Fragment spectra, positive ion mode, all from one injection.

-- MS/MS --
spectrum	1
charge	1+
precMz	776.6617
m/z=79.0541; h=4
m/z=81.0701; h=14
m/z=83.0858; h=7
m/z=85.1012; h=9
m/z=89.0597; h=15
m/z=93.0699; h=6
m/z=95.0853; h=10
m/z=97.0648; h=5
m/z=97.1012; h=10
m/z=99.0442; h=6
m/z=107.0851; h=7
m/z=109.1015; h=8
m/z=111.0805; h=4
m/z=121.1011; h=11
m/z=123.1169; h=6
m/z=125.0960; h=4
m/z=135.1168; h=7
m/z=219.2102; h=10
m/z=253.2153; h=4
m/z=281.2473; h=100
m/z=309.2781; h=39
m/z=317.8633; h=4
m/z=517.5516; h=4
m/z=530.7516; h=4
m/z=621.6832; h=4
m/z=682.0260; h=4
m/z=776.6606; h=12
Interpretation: Low-mass fragments fit 135.1168 C10H15+, 123.1169 C9H15+, 121.1011 C9H13+, 109.1015 C8H13+, 107.0851 C8H11+, 99.0442 C5H7O2+, 97.1012 C7H13+, 95.0853 C7H11+, 93.0699 C7H9+, 89.0597 C4H9O2+, 85.1012 C6H13+, 83.0858 C6H11+, 81.0701 C6H9+. Retention time: 9.1 min.

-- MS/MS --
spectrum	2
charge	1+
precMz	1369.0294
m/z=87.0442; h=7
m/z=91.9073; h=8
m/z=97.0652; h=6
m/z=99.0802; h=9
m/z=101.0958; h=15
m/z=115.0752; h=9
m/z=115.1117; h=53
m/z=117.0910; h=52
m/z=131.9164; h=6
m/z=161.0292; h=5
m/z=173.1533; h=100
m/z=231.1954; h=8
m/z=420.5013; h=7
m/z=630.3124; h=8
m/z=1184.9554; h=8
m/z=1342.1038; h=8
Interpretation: Low-mass fragments fit 117.0910 C6H13O2+, 115.1117 C7H15O+, 115.0752 C6H11O2+, 101.0958 C6H13O+, 99.0802 C6H11O+, 97.0652 C6H9O+, 87.0442 C4H7O2+. Retention time: 9.2 min.

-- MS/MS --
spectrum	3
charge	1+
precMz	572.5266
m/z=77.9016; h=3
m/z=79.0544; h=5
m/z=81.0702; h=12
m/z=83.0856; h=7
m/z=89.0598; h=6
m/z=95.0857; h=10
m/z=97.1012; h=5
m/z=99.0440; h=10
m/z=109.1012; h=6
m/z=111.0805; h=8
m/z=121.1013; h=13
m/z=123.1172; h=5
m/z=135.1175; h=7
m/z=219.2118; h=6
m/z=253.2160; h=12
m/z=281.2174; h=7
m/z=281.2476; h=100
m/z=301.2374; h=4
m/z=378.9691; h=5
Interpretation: Formula candidates: C34H70NO5+ (80% of fragment height). Top candidate: [M+NH4]+ of C34H66O5. Assuming C34H70NO5+: main product ions: 301.2374 C17H33O4+, 281.2476 C18H33O2+, 253.2160 C16H29O2+, 135.1175 C10H15+, 123.1172 C9H15+, 121.1013 C9H13+, 111.0805 C7H11O+, 109.1012 C8H13+, 99.0440 C5H7O2+, 97.1012 C7H13+, 95.0857 C7H11+, 83.0856 C6H11+, 81.0702 C6H9+, 79.0544 C6H7+. Retention time: 8.7 min.

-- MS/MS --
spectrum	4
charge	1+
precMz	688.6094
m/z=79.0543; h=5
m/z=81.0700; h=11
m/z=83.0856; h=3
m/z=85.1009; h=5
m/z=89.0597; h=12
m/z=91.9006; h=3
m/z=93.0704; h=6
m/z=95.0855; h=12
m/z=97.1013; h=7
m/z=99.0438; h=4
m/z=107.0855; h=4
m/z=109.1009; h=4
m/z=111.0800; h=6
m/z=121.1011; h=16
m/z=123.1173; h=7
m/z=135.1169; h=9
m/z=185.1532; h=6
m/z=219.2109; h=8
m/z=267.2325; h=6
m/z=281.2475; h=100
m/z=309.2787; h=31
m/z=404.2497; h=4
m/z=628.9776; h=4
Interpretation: Formula candidates: C40H82NO7+ (94% of fragment height). Assuming C40H82NO7+: main product ions: 309.2787 C20H37O2+, 281.2475 C18H33O2+, 267.2325 C17H31O2+, 219.2109 C16H27+, 185.1532 C11H21O2+, 135.1169 C10H15+, 123.1173 C9H15+, 121.1011 C9H13+, 111.0800 C7H11O+, 109.1009 C8H13+, 97.1013 C7H13+, 95.0855 C7H11+, 93.0704 C7H9+, 85.1009 C6H13+, 81.0700 C6H9+, 79.0543 C6H7+. Retention time: 9.4 min.

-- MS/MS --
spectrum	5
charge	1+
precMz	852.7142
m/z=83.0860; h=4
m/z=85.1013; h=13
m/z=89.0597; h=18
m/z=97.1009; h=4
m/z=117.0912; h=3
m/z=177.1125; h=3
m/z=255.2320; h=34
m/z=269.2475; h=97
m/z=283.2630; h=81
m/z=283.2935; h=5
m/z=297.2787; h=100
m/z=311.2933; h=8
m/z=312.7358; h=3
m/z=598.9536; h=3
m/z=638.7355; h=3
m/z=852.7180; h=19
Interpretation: Likely formula C47H94O11 ([M+NH4]+, ion C47H98NO11+). A better scan would help confirm this. (p = 0.84). Retention time: 9.2 min.
Ranked candidates for C47H94O11 [M+NH4]+: CCCCCCCCCCCCCCCC(=O)OCCOCCOCCOCCOCCOCCOCCOCCOCCOCCCCCCCCCCCCC 0.38; not listed 0.62
Peaks: 85.1013 C6H13+; 255.2320 C16H31O2+; 269.2475 C17H33O2+; 283.2630 C18H35O2+; 297.2787 C19H37O2+; 852.7180 C47H98NO11+ precursor

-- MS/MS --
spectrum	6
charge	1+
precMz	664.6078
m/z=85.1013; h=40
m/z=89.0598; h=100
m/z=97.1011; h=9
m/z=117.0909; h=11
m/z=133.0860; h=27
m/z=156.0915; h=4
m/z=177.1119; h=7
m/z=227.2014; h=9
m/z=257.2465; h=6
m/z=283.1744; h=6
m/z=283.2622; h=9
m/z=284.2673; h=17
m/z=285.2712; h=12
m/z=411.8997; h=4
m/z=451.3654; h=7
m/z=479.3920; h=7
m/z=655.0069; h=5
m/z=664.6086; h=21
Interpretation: Low-mass fragments fit 133.0860 C6H13O3+, 117.0909 C6H13O2+, 97.1011 C7H13+, 89.0598 C4H9O2+, 85.1013 C6H13+. Retention time: 9.1 min.

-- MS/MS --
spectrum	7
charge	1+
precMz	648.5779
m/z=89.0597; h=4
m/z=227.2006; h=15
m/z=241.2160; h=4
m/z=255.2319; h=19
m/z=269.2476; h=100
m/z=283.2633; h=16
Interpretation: Formula candidates: C37H78NO7+ (100% of fragment height). Assuming C37H78NO7+: assigned ions: 283.2633 C18H35O2+, 269.2476 C17H33O2+, 255.2319 C16H31O2+, 241.2160 C15H29O2+, 227.2006 C14H27O2+. Retention time: 8.7 min.

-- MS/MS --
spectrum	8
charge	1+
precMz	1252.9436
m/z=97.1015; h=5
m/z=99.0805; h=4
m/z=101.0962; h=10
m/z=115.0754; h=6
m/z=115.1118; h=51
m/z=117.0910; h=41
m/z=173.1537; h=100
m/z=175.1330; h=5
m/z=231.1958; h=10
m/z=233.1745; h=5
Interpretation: Low-mass fragments fit 173.1537 C10H21O2+, 117.0910 C6H13O2+, 115.1118 C7H15O+, 115.0754 C6H11O2+, 101.0962 C6H13O+, 97.1015 C7H13+. Retention time: 8.8 min.

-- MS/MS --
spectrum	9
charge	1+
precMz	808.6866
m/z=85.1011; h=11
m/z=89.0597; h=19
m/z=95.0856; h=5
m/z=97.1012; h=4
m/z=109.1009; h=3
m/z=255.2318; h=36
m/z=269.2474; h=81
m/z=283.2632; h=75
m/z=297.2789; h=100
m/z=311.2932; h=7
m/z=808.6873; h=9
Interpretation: Low-mass fragments fit 89.0597 C4H9O2+, 85.1011 C6H13+. Retention time: 9.3 min.

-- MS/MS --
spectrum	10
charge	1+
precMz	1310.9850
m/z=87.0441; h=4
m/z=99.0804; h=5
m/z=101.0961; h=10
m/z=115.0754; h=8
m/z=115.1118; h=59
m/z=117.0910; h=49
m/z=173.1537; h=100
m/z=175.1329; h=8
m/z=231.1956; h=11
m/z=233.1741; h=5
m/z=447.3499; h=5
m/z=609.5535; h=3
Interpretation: Low-mass fragments fit 173.1537 C10H21O2+, 117.0910 C6H13O2+, 115.1118 C7H15O+, 115.0754 C6H11O2+, 101.0961 C6H13O+, 99.0804 C6H11O+. Retention time: 9.0 min.

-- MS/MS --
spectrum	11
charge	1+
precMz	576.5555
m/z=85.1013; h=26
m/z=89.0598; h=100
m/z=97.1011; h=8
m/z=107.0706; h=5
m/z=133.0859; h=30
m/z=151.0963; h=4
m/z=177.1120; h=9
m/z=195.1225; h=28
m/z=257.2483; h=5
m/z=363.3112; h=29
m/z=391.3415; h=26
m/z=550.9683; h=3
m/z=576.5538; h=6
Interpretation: Likely formula C34H70O5 ([M+NH4]+, ion C34H74NO5+). (p = 0.79). Retention time: 9.4 min.
Ranked candidates for C34H70O5 [M+NH4]+: CCCCCCCCCCCCCCCCCCCCCCCCCCOCCOCCOCCOCCO (in silico) 0.17; CCCCCCCCCCCCCOCCOCCOCCOCCOCCCCCCCCCCCCC 0.07; not listed 0.76
Peaks: 85.1013 C6H13+; 97.1011 C7H13+; 107.0706 C4H11O3+; 151.0963 C6H15O4+; 195.1225 C8H19O5+; 257.2483 C16H33O2+; 363.3112 C20H43O5+; 391.3415 C22H47O5+ loss of C12H27N; 576.5538 C34H74NO5+ precursor

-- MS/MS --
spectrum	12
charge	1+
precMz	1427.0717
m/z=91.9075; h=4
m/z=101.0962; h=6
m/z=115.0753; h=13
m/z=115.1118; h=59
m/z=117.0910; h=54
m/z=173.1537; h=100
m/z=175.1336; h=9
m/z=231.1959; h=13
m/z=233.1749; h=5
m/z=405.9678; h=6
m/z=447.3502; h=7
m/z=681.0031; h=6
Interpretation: Low-mass fragments fit 173.1537 C10H21O2+, 117.0910 C6H13O2+, 115.1118 C7H15O+, 115.0753 C6H11O2+, 101.0962 C6H13O+. Retention time: 9.4 min.

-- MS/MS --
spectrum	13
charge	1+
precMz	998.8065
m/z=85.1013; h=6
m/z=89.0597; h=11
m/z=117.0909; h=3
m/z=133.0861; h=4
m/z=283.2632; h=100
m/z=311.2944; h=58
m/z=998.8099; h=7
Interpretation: Low-mass fragments fit 89.0597 C4H9O2+, 85.1013 C6H13+. Retention time: 9.4 min.

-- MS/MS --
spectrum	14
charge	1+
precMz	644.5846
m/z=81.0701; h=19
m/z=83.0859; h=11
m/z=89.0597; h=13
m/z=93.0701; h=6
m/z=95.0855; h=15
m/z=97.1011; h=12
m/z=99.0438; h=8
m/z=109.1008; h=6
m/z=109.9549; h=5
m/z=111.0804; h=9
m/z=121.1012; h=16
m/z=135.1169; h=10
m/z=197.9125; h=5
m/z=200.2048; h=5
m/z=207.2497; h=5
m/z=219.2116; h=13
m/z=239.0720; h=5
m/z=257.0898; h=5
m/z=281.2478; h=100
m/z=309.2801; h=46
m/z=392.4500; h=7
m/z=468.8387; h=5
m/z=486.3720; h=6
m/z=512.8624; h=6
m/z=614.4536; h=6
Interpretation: Low-mass fragments fit 135.1169 C10H15+, 121.1012 C9H13+, 111.0804 C7H11O+, 109.1008 C8H13+, 99.0438 C5H7O2+, 97.1011 C7H13+, 95.0855 C7H11+, 93.0701 C7H9+, 89.0597 C4H9O2+, 83.0859 C6H11+, 81.0701 C6H9+. Retention time: 9.5 min.

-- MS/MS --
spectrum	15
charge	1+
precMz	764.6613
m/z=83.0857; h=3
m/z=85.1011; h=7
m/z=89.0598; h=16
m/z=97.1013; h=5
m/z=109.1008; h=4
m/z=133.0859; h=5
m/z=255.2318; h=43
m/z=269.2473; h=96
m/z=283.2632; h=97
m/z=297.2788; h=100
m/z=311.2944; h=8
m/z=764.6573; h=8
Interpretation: Low-mass fragments fit 89.0598 C4H9O2+, 85.1011 C6H13+. Retention time: 9.4 min.

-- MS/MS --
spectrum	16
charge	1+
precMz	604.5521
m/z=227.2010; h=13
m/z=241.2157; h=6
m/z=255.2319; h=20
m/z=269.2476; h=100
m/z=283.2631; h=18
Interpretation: Formula candidates: C35H74NO6+ (100% of fragment height). Top candidate: [M+NH4]+ of C35H70O6. Assuming C35H74NO6+: fragment formulas: 283.2631 C18H35O2+, 269.2476 C17H33O2+, 255.2319 C16H31O2+, 241.2157 C15H29O2+, 227.2010 C14H27O2+. Retention time: 8.9 min.

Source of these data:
Species named by the depositors: Homo sapiens
Mass spectrometer: Q Exactive
Sample metadata: material: surface swab; setting: house; extract: ethanol
Dataset: Homechem LCMS data
Keywords: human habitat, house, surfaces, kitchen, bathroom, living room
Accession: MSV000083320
